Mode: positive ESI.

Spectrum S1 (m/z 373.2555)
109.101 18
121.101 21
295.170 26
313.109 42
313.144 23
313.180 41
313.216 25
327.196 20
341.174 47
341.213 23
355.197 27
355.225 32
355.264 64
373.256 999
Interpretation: Fragments with one fitting formula: 121.101 C9H13+. Formula: undetermined. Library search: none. Observed at 8.6 min.

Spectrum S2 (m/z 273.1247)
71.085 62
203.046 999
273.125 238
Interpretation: Ion formula probably C15H22KO2+. Another ion of the same compound would help confirm this. (p = 0.69). Observed at 8.8 min.
Annotated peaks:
- 71.085 C5H11+
- 203.046 C10H12KO2+
- 273.125 C15H22KO2+ (precursor)

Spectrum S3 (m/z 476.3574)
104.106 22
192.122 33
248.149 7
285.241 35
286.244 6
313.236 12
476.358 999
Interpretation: Ion formula probably C25H50NO7+. This scan alone may not settle the call. (p = 0.71). Observed at 8.9 min.
Annotated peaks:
- 104.106 C5H14NO+
- 192.122 C8H18NO4+
- 248.149 C11H22NO5+
- 285.241 C17H33O3+
- 313.236 C18H33O4+
- 476.358 C25H50NO7+ (precursor)
Possible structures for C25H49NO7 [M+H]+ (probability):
- CCCCCCCCCCCCCCC(=O)OCC(O)COC(OCC[N+](C)(C)C)C(=O)[O-]: 0.29
- not listed: 0.71

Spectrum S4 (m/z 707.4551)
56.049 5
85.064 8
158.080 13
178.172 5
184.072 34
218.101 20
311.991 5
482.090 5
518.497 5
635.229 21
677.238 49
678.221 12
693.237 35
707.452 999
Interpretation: Fragments with one fitting formula: 158.080 C7H12NO3+, 85.064 C5H9O+. Formula: undetermined. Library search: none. Observed at 9.4 min.

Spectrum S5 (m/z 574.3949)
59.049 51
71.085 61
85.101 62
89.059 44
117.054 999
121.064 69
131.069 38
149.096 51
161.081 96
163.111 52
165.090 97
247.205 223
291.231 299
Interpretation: [M+NH4]+ of C30H52O9; a weak lead is CCCCCCCCCc1ccc(OCCOCCOCCOCCOCCOCCOCC(=O)OC)cc1 or something close to it. Class: Phenol ethers. (p = 0.53). Observed at 10.3 min.
Annotated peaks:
- 59.049 C3H7O+
- 71.085 C5H11+
- 85.101 C6H13+
- 89.059 C4H9O2+
- 117.054 C5H9O3+
- 121.064 C8H9O+
- 149.096 C10H13O+
- 161.081 C7H13O4+
- 163.111 C11H15O+
- 165.090 C10H13O2+
- 247.205 C17H27O+
- 291.231 C19H31O2+
Possible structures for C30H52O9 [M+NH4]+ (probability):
- CCCCCCCCCc1ccc(OCCOCCOCCOCCOCCOCCOCC(=O)OC)cc1: 0.41
- CCCCCCCCCc1ccc(OCCOCCOCCOCCOCCOCCOCCC(=O)O)cc1: 0.19
- not listed: 0.40

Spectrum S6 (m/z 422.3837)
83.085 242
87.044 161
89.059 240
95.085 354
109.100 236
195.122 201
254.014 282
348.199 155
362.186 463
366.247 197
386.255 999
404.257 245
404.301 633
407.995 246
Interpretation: Ion formula C23H52NO5+; adduct and structure open. This scan alone may not settle the call. Observed at 10.9 min.

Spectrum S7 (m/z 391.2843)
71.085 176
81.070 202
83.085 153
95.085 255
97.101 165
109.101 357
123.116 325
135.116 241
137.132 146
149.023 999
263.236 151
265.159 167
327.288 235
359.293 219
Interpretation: Ion formula probably C24H39O4+. (p = 0.87). Observed at 11.2 min.
Annotated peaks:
- 71.085 C5H11+
- 81.070 C6H9+
- 83.085 C6H11+
- 95.085 C7H11+
- 97.101 C7H13+
- 109.101 C8H13+
- 123.116 C9H15+
- 135.116 C10H15+
- 137.132 C10H17+
- 149.023 C8H5O3+
- 263.236 C18H31O+

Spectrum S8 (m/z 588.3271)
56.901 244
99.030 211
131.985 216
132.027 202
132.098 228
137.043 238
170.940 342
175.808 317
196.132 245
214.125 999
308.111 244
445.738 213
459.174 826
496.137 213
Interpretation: Ion formula probably C31H46N3O8+. Observed at 11.2 min.

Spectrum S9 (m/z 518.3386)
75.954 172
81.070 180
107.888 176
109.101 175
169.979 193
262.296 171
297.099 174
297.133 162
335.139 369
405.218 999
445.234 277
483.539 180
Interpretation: Fragments with one fitting formula: 109.101 C8H13+, 81.070 C6H9+. Ranked ion formulas (unconfirmed): C30H49NO4P+ 0.15. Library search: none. Observed at 11.3 min.

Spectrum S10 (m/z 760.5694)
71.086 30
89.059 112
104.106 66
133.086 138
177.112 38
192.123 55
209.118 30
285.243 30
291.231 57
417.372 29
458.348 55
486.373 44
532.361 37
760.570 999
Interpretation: Ion formula probably C45H78NO8+. This scan alone may not settle the call. (p = 0.70). Observed at 11.6 min.
Annotated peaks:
- 71.086 C5H11+
- 104.106 C5H14NO+
- 192.123 C8H18NO4+
- 209.118 C15H15N+•
- 291.231 C19H31O2+
- 417.372 C28H49O2+
- 532.361 C31H50NO6+
- 760.570 C45H78NO8+ (precursor)

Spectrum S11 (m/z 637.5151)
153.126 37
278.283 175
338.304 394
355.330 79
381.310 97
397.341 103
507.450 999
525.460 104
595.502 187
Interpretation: Losses from the precursor: C2H2O to 595.502. Ranked ion formulas (unconfirmed): C37H69N2O6+ 0.65. Under C37H69N2O6+: peaks explained: 595.502 C35H67N2O5+, 525.460 C31H61N2O4+, 507.450 C31H59N2O3+, 397.341 C23H45N2O3+, 381.310 C22H41N2O3+, 355.330 C21H43N2O2+, 338.304 C21H40NO2+, 278.283 C19H36N+. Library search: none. Observed at 11.9 min.

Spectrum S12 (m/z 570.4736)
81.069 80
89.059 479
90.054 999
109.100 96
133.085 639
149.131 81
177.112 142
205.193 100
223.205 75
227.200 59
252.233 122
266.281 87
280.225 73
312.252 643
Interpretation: Ion formula probably C33H64NO6+. (p = 0.51). Observed at 12.1 min.
Annotated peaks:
- 81.069 C6H9+
- 109.100 C8H13+
- 149.131 C11H17+
- 205.193 C15H25+
- 223.205 C15H27O+
- 227.200 C14H27O2+
- 280.225 C17H30NO2+
- 312.252 C18H34NO3+

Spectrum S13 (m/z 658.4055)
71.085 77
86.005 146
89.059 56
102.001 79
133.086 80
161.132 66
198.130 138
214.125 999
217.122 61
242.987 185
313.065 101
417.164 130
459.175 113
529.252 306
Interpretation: Fragments with one fitting formula: 161.132 C12H17+, 133.086 C6H13O3+, 89.059 C4H9O2+, 71.085 C5H11+. Formula: undetermined. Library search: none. Observed at 12.1 min.

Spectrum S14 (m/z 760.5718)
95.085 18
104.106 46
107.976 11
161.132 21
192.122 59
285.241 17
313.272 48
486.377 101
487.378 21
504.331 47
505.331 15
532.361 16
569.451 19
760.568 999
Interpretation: Fragments with one fitting formula: 161.132 C12H17+, 104.106 C5H14NO+, 95.085 C7H11+. Commonly read as 104.106 (choline), though other structures fit. Formula: undetermined. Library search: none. Observed at 12.2 min.

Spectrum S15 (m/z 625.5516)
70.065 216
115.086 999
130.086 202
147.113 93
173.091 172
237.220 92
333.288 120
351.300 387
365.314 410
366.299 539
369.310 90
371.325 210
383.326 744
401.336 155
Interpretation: C37H73N2O5+; most likely C37H72N2O5 as [M+H]+. No structure assigned. Class: Carboxylic acids and derivatives. (p = 0.99). Observed at 12.9 min.
Annotated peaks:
- 70.065 C4H8N+
- 115.086 C5H11N2O+
- 130.086 C6H12NO2+
- 147.113 C6H15N2O2+
- 173.091 C7H13N2O3+
- 237.220 C16H29O+
- 333.288 C21H37N2O+
- 351.300 C21H39N2O2+
- 365.314 C22H41N2O2+
- 366.299 C22H40NO3+
- 369.310 C21H41N2O3+
- 371.325 C21H43N2O3+
- 383.326 C22H43N2O3+
- 401.336 C22H45N2O4+
Possible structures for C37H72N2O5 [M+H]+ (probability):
- Ornithine-containing lipid, CC(C)CCCCCCCCCCCC(=O)OC(CCCCCCCCCCCC(C)C)CC(=O)NC(CCCN)C(=O)O: 0.07
- CCCCCCCCCCCCCCCC(=O)OC(CCCCCCCC)CCCCCCC(=O)NC(CCCN)C(=O)O: 0.04
- not listed: 0.89

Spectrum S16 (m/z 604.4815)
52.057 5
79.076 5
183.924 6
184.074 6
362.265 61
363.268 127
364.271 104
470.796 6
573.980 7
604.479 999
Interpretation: Ion formula probably C35H65NNaO5+. The selected precursor is its M+2 isotope peak. Observed at 13.6 min.

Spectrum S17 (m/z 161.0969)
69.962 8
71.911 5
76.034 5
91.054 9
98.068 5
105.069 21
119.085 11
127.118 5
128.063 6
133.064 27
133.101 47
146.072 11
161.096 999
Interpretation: Losses from the precursor: CO to 133.101, C2H4 to 133.064. Fragments with one fitting formula: 133.101 C10H13+, 119.085 C9H11+, 105.069 C8H9+, 91.054 C7H7+. Commonly read as 91.054 (benzyl or tropylium), though other structures fit. Formula: undetermined. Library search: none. Observed at 15.3 min.

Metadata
Source given for the study: environmental samples
Instrument: LTQ Orbitrap Elite
Material: seawater or river water
Extract: PPL solid-phase extraction
Site: Imperial Beach
Setting: surf zone
Latitude and longitude as deposited: 32.58 N, 117.13 W
Method: LC-MS/MS positive mode, LTQ Orbitrap Elite
Data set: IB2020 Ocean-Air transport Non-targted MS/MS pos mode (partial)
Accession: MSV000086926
